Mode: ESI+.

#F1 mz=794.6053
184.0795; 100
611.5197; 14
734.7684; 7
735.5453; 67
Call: Ion formula probably C46H85NO7P+. This scan alone may not settle the call. Much of the strong signal is not assigned to this ion. Retention 20.1 min.

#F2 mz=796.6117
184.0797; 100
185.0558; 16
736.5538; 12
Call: Ion formula probably C46H85NO7P+. The selected precursor is its M+2 isotope peak. Retention 20.1 min.

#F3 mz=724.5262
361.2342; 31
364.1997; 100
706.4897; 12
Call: Ion formula probably C41H75NO7P+. Class: Glycerophospholipids. This scan alone may not settle the call. Confidence 0.78. Retention 20.2 min.

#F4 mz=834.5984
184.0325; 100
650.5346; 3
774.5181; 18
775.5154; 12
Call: Ion formula probably C48H85NO8P+. This scan alone may not settle the call. Retention 20.2 min.

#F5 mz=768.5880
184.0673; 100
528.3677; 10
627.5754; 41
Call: Ion formula probably C44H83NO7P+. Much of the strong signal is not assigned to this ion. Retention 20.5 min.

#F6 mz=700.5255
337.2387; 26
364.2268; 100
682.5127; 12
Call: Ion C39H75NO7P+, likely [M+H]+ of C39H74NO7P; structure open. Class: Glycerophospholipids. This scan alone may not settle the call. Confidence 0.77. Retention 20.5 min.
Annotated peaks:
364.2268: C24H30NO2+

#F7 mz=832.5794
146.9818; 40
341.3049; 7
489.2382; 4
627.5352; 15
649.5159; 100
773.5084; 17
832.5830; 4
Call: Tentatively the lipid PC 38:4 (C46H84NO8P, [M+Na]+). Confidence 0.50. Retention 20.8 min.
Annotated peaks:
832.5830: C46H84NNaO8P+ (precursor)
773.5084: C43H75NaO8P+
627.5352: C41H71O4+
341.3049: C21H41O3+
146.9818: C2H5NaO4P+

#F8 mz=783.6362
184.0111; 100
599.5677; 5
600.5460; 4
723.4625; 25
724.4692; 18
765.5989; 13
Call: Ion formula C45H88N2O6P+; adduct and structure open. This scan alone may not settle the call. Retention 20.8 min.

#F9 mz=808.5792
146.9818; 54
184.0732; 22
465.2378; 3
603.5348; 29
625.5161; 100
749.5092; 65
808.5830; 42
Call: Ion formula probably C44H84NNaO8P+. Class: Glycerophospholipids. Confidence 0.64. Retention 21.1 min.
Annotated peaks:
808.5830: C44H84NNaO8P+ (precursor)
749.5092: C41H75NaO8P+
603.5348: C39H71O4+
146.9818: C2H5NaO4P+

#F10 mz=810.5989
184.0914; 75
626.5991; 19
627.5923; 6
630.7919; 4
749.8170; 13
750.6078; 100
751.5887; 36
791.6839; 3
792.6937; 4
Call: Ion formula probably C46H85NO8P+. Retention 21.2 min.

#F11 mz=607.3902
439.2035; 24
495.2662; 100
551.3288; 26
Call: Ion C38H56O4P+, likely [M+H]+ of C38H55O4P; structure open. Class: Organic phosphoric acids and derivatives. Confidence 0.88. Retention 21.2 min.
Possible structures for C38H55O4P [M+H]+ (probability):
CC(C)(C)c1ccc(OP(=O)(Oc2ccc(C(C)(C)C)cc2C(C)(C)C)Oc2ccc(C(C)(C)C)cc2C(C)(C)C)cc1 (in silico) (0.16)
(2-tert-butylphenyl) bis(2,4-ditert-butylphenyl) phosphate, CC(C)(C)c1ccc(OP(=O)(Oc2ccccc2C(C)(C)C)Oc2ccc(C(C)(C)C)cc2C(C)(C)C)c(C(C)(C)C)c1 (0.04)
something else (0.80)
Annotated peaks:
551.3288: C34H48O4P+
495.2662: C30H40O4P+
439.2035: C26H32O4P+

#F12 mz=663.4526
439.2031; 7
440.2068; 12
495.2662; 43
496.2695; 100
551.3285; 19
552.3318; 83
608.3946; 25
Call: Likely Tris(2,4-di-tert-butylphenyl)phosphate, CC(C)(C)c1ccc(OP(=O)(Oc2ccc(C(C)(C)C)cc2C(C)(C)C)Oc2ccc(C(C)(C)C)cc2C(C)(C)C)c(C(C)(C)C)c1 (C42H63O4P, [M+H]+). Retention 21.3 min.

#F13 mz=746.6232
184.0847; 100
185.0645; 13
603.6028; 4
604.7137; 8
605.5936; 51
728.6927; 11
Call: Ion formula probably C42H86N2O6P+. The selected precursor is its M+1 isotope peak. Confidence 0.55. Retention 21.3 min.

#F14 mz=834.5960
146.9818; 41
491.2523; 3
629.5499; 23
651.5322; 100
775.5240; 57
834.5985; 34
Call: Ion formula probably C46H86NNaO8P+. Class: Glycerophospholipids. Confidence 0.59. Retention 21.4 min.
Annotated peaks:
834.5985: C46H86NNaO8P+ (precursor)
775.5240: C43H77NaO8P+
146.9818: C2H5NaO4P+

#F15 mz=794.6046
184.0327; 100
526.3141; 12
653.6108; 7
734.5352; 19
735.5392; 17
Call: Ion formula probably C46H85NO7P+. This scan alone may not settle the call. Retention 21.6 min.

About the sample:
Sample origin: Homo sapiens
Mass spectrometer: LTQ Velos ETD
Sample: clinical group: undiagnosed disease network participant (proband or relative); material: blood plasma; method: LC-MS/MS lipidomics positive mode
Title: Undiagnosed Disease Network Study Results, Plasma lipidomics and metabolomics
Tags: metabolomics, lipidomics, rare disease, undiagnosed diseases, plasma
